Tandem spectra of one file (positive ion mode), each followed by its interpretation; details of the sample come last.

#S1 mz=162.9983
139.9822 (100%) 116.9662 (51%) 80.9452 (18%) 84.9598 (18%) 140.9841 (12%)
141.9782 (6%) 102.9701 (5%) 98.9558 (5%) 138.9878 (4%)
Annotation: Likely inorganic or metal-containing ion. Estimated probability 0.80. Retention 83 s.

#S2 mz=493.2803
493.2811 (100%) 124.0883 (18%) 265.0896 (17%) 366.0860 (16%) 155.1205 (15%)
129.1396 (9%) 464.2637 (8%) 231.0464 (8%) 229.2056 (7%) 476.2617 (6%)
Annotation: Composition C28H37N4O4+; not identified further. This scan alone may not settle the call. Retention 84 s.

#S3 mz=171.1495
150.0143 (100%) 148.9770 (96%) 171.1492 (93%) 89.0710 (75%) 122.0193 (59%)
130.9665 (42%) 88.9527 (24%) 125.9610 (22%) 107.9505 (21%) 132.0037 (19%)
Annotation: Tentative composition C9H19N2O+. This scan alone may not settle the call. Much of the strong signal is not assigned to this ion. Retention 85 s.

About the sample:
Organism or sample type: Zea mays with Bacillus subtilis
Mass spectrometer: Q-Exactive
Preparation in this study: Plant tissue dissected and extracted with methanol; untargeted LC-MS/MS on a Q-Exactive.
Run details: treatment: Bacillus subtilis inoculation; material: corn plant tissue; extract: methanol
Study: Corn-Bacillus Interaction V
